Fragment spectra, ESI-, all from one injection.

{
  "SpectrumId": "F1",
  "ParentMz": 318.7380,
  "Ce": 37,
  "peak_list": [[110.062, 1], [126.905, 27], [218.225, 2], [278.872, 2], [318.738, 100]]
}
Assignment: Likely inorganic or metal-containing ion. RT = 31.5 min

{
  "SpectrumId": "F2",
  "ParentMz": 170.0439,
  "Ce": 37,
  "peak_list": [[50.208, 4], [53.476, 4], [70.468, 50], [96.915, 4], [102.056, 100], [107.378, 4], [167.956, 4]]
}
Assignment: Tentative composition C5H9NNaO4-. Another ion of the same compound would help confirm this. RT = 31.6 min.
Fragment ions: m/z 102.056 C4H8NO2-

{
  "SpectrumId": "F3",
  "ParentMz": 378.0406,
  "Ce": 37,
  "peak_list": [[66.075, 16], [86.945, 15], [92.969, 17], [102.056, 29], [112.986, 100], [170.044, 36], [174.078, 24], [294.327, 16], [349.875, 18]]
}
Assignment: No confident formula. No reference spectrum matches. RT = 31.7 min

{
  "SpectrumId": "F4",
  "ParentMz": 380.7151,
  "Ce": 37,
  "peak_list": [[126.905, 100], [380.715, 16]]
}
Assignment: Likely inorganic or metal-containing ion. RT = 31.7 min

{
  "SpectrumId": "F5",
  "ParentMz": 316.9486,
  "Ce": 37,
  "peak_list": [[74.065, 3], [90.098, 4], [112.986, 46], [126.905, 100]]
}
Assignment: Likely inorganic or metal-containing ion. The spectrum may be mixed. RT = 31.8 min

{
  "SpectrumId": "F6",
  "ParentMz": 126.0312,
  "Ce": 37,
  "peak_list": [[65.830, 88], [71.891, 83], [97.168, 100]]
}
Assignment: Tentative composition C4H4N3O2-. Another ion of the same compound would help confirm this. Much of the strong signal is not assigned to this ion. The spectrum may be mixed. RT = 32.0 min

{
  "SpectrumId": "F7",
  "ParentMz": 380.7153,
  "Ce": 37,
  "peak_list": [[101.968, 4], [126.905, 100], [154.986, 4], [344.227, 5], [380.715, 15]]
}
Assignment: Likely inorganic or metal-containing ion. RT = 32.1 min

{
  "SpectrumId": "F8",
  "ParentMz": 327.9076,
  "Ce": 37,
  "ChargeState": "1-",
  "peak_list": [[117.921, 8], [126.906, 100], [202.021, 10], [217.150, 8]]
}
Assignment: Likely inorganic or metal-containing ion. RT = 32.3 min

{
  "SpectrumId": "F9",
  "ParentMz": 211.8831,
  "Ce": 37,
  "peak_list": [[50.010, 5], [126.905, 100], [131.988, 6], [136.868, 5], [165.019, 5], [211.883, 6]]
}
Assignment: Likely inorganic or metal-containing ion. RT = 32.3 min

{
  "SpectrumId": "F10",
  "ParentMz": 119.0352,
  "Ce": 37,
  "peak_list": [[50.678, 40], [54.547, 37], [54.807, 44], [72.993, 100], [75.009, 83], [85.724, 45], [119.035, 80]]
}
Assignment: Composition C4H7O4-; not identified further. RT = 32.4 min.
Fragment ions: m/z 72.993 C2HO3- | m/z 75.009 C2H3O3- | m/z 119.035 C4H7O4- (precursor)

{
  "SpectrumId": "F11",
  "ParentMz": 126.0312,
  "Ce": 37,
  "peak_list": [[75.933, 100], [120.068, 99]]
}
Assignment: Tentative composition C4H4N3O2-. This scan alone may not settle the call. Much of the strong signal is not assigned to this ion. The spectrum may be mixed. RT = 32.4 min

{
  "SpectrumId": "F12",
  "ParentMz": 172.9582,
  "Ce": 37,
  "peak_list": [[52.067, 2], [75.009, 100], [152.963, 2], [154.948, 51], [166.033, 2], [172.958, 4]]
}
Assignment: Mass differences fit H2O to 154.948. No confident formula. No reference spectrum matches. The spectrum may be mixed. RT = 32.5 min

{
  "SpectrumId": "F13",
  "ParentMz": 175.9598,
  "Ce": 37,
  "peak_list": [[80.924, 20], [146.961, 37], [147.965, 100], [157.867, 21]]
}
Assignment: Likely inorganic or metal-containing ion. RT = 32.5 min

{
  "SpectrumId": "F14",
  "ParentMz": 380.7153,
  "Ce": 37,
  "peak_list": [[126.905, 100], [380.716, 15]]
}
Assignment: Likely inorganic or metal-containing ion. RT = 32.5 min

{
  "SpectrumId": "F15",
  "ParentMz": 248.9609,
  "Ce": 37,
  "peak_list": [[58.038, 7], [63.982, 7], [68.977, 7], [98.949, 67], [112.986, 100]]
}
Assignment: Likely inorganic or metal-containing ion. RT = 32.6 min

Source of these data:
Species: Mus musculus
Instrument: Thermo Q Exactive Plus Orbitrap
Study design: Primary hepatocytes from GLS2 knockout and wild-type mice were compared after a glutamine-free period and 60 min of glutamine resupply. The aim was to find metabolite features altered by GLS2 loss and to test a retention time prediction model for identifying them.
This injection: material: primary hepatocytes; treatment: 5 mM glutamine resupply after glutamine-free medium; genotype: GLS2 knockout; time: 60 min after glutamine; chromatography: Other; HILICpak VT50 2D column (150 mm x 2.0 mm, 5 µm particle size, Shodex, Japan)
Title: GLS2KO vs WT mouse hepatocytes
